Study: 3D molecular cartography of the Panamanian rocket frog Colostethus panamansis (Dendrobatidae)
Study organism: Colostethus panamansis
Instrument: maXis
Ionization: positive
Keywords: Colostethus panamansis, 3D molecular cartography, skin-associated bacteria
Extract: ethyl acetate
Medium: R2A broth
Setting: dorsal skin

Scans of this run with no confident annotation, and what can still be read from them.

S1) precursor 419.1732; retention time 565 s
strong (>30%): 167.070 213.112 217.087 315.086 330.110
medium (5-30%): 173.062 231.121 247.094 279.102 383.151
Tentatively syringaresinol, COc1cc(C2OCC3C(c4cc(OC)c(O)c(OC)c4)OCC23)cc(OC)c1O (C22H26O8, [M+H]+). Likely class: Furanoid lignans. Confidence 0.58.
Candidates for C22H26O8 [M+H]+, with the chance of each: syringaresinol, COc1cc(C2OCC3C(c4cc(OC)c(O)c(OC)c4)OCC23)cc(OC)c1O 0.58; something else 0.42
Peaks: 167.070 = C9H11O3+; 173.062 = C11H9O2+; 213.112 = C11H17O4+; 217.087 = C13H13O3+; 231.121 = C11H19O5+ (loss of C11H8O3); 247.094 = C14H15O4+ (loss of C8H12O4); 315.086 = C17H15O6+ (loss of C5H12O2); 383.151 = C22H23O6+ (loss of 2 H2O)

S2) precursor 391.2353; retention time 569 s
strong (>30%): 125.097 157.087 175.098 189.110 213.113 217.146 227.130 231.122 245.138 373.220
Ion formula probably C19H35O8+.
Peaks: 125.097 = C8H13O+; 157.087 = C8H13O3+; 175.098 = C8H15O4+; 189.110 = C9H17O4+; 213.113 = C11H17O4+ (loss of C8H18O4); 217.146 = C11H21O4+ (loss of C8H14O4); 227.130 = C12H19O4+ (loss of C7H16O4); 231.122 = C11H19O5+ (loss of C8H16O3); 245.138 = C12H21O5+ (loss of C7H14O3); 373.220 = C19H33O7+ (loss of H2O)

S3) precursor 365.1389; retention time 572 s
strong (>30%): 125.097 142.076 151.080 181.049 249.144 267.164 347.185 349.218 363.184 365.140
Mass differences fit H3PO4 to 267.164. Formula: undetermined. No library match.

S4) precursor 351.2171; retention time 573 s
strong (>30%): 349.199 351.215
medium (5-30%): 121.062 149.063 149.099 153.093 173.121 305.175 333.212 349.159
Mass differences fit C2H6O to 305.175. Formula: undetermined. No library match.

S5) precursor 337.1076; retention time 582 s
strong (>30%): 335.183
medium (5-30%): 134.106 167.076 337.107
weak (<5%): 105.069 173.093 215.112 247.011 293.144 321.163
Ion formula probably C18H18NaO5+. This ion alone may not settle the call. Much of the strong signal is not assigned to this ion.

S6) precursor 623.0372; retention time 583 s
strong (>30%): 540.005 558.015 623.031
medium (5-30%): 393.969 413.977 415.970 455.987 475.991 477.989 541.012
Reads as inorganic or metal-containing ion. This scan alone may not settle the call. Confidence 0.76.

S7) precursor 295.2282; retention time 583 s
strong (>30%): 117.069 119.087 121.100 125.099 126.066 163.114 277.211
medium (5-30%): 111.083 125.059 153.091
Ion formula probably C18H31O3+. Confidence 0.63.
Peaks: 117.069 = C9H9+ (loss of C9H22O3); 119.087 = C9H11+ (loss of C9H20O3); 121.100 = C9H13+ (loss of C9H18O3); 125.059 = C7H9O2+ (loss of C11H22O); 153.091 = C9H13O2+ (loss of C9H18O); 163.114 = C11H15O+ (loss of C7H16O2)

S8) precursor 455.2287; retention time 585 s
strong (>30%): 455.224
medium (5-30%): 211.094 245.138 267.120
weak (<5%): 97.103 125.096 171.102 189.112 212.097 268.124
Ion formula probably C21H36NaO9+.
Peaks: 97.103 = C7H13+; 125.096 = C8H13O+; 171.102 = C9H15O3+; 189.112 = C9H17O4+; 211.094 = C9H16NaO4+; 455.224 = precursor

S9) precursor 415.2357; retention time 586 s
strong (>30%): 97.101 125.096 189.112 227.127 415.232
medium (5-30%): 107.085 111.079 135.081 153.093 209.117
Ion formula probably C21H35O8+. Confidence 0.67.
Peaks: 97.101 = C7H13+; 107.085 = C8H11+; 111.079 = C7H11O+; 125.096 = C8H13O+; 135.081 = C9H11O+; 153.093 = C9H13O2+; 189.112 = C9H17O4+; 209.117 = C12H17O3+; 227.127 = C12H19O4+ (loss of C9H16O4); 415.232 = precursor

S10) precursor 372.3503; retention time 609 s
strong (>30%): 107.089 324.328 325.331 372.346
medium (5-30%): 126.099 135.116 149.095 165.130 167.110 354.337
Ion formula probably C22H46NO3+. This scan alone may not settle the call. Confidence 0.81.
Peaks: 135.116 = C10H15+; 149.095 = C10H13O+; 324.328 = C21H42NO+ (loss of CH4O2); 354.337 = C22H44NO2+ (loss of H2O); 372.346 = precursor

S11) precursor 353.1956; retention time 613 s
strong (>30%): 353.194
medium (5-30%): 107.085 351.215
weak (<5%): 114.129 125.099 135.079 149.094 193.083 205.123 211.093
Composition C17H30NaO6+; not identified further. This ion alone may not settle the call.

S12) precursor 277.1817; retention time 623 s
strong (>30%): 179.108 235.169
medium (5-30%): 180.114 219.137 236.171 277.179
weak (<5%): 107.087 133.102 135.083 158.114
Ion C17H25O3+, likely [M+H]+ of C17H24O3; structure open. Confidence 0.86.
Candidates for C17H24O3 [M+H]+, with the chance of each: (2,6-ditert-butyl-4-formylphenyl) acetate, CC(=O)Oc1c(C(C)(C)C)cc(C=O)cc1C(C)(C)C 0.11; something else 0.89
Peaks: 179.108 = C11H15O2+ (loss of C6H10O); 219.137 = C14H19O2+ (loss of C3H6O); 235.169 = C15H23O2+ (loss of C2H2O); 277.179 = precursor

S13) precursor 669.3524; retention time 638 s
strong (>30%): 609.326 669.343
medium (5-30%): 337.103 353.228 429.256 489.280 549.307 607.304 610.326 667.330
Mass differences fit C2H4O2 to 609.326. Formula: undetermined. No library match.

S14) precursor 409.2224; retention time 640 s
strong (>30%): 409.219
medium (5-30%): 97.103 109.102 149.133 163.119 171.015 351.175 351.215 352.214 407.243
Fragments with one fitting formula: 109.102 C8H13+, 97.103 C7H13+. Formula: undetermined. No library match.

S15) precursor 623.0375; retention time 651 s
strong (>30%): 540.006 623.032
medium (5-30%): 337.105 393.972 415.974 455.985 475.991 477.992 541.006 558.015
Reads as inorganic or metal-containing ion. This scan alone may not settle the call. Confidence 0.69.

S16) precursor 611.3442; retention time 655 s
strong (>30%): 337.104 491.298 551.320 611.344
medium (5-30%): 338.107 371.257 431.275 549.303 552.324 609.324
Mass differences fit C2H4O2 to 551.320. Formula: undetermined. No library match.

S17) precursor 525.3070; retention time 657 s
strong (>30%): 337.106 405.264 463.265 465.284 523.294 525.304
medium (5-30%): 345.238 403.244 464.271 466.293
Mass differences fit C2H4O2 to 465.284. Formula: undetermined. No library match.

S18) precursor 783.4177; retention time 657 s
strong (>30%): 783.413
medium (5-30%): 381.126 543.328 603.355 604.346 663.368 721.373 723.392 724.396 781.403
Mass differences fit C2H4O2 to 723.392, C6H12O6 to 603.355. Formula: undetermined. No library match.

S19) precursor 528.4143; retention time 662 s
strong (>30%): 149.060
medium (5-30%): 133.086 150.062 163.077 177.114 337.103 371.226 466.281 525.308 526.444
Ion formula probably C26H58NO9+. This scan alone may not settle the call. Confidence 0.74.
Candidates for C26H54O9 [M+NH4]+, with the chance of each: CCCCCCCCCCOCCOCCOCCOCCOCCOCCOCCOCCO 0.28; something else 0.72
Peaks: 133.086 = C6H13O3+; 149.060 = C9H9O2+; 163.077 = C10H11O2+; 177.114 = C8H17O4+; 371.226 = C16H35O9+ (loss of C10H23N)

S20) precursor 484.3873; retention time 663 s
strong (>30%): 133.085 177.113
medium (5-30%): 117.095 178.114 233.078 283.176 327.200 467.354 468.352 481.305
Ion formula probably C24H54NO8+. Confidence 0.58.
Peaks: 133.085 = C6H13O3+; 177.113 = C8H17O4+; 283.176 = C12H27O7+; 327.200 = C14H31O8+ (loss of C10H23N); 467.354 = C24H51O8+ (loss of NH3); 468.352 = C23H50NO8+ (loss of CH4)

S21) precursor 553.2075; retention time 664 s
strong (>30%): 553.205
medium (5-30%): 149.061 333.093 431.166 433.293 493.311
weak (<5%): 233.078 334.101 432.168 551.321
Ion formula probably C28H34NaO10+. This scan alone may not settle the call. Confidence 0.72.
Peaks: 149.061 = C9H9O2+; 233.078 = C11H14NaO4+; 553.205 = precursor

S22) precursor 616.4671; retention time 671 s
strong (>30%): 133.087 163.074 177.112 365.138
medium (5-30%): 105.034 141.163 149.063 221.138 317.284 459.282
Ion formula probably C30H66NO11+. Confidence 0.58.
Candidates for C30H62O11 [M+NH4]+, with the chance of each: CCCCCCCCCCOCCOCCOCCOCCOCCOCCOCCOCCOCCOCCO 0.21; CCCCCCC(CCC)OCCOCCOCCOCCOCCOCCOCCOCCOCCOCCO 0.03; something else 0.76
Peaks: 105.034 = C7H5O+; 133.087 = C6H13O3+; 141.163 = C10H21+; 163.074 = C10H11O2+; 177.112 = C8H17O4+; 221.138 = C10H21O5+; 317.284 = C22H37O+; 459.282 = C20H43O11+ (loss of C10H23N)

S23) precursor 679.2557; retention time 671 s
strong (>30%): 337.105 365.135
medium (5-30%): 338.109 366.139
Candidate ion formulas, none certain: C33H43O15+ 0.21; C28H43N2O17+ 0.09; C40H39O10+ 0.09. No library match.

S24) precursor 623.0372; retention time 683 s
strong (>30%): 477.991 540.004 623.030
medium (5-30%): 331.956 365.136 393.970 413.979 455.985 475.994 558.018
Reads as inorganic or metal-containing ion. This scan alone may not settle the call. Confidence 0.73.

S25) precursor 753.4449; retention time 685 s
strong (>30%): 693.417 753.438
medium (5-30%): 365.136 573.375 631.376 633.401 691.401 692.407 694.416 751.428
Mass differences fit C2H4O2 to 693.417. Formula: undetermined. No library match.

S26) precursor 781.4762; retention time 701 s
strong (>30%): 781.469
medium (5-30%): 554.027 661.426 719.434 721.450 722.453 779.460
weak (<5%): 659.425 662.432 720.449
Mass differences fit C2H4O2 to 721.450. Formula: undetermined. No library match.

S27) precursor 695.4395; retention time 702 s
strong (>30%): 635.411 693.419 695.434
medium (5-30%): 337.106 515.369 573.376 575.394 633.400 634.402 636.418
Candidate ion formulas, none certain: C38H63O11+ 0.25. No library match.

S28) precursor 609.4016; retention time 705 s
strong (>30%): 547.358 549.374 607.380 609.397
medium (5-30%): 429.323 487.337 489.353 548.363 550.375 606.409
Formula: undetermined. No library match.

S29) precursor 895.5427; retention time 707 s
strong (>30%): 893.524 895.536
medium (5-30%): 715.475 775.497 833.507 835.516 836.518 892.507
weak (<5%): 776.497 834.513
Mass differences fit C2H4O2 to 835.516, C6H12O6 to 715.475. Formula: undetermined. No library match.

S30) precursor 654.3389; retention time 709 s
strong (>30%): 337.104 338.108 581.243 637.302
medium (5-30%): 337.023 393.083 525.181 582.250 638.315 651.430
Ion formula probably C33H54NO8P2+. Confidence 0.67.
Peaks: 393.083 = C15H23O8P2+; 525.181 = C25H35O8P2+ (loss of C8H19N); 581.243 = C29H43O8P2+ (loss of C4H11N); 637.302 = C33H51O8P2+ (loss of NH3)

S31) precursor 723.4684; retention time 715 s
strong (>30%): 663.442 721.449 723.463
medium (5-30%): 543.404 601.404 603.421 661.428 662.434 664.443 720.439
Mass differences fit C2H4O2 to 663.442, C6H12O6 to 543.404. Formula: undetermined. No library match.

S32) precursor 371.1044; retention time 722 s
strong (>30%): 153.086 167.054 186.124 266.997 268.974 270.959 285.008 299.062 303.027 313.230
Reads as siloxane background ion. This scan alone may not settle the call. Confidence 0.87.

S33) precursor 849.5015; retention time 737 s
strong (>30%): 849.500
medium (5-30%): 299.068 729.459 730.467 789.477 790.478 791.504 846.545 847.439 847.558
Mass differences fit C2H4O2 to 789.477. Formula: undetermined. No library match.

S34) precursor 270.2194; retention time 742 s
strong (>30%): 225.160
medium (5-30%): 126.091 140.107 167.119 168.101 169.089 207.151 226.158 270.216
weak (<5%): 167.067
Ion formula probably C14H28N3O2+. Confidence 0.51.
Peaks: 126.091 = C7H12NO+ (loss of C7H16N2O); 140.107 = C8H14NO+ (loss of C6H14N2O); 167.119 = C9H15N2O+ (loss of C5H13NO); 168.101 = C9H14NO2+ (loss of C5H14N2); 207.151 = C12H19N2O+ (loss of C2H9NO); 225.160 = C12H21N2O2+ (loss of C2H7N); 270.216 = precursor
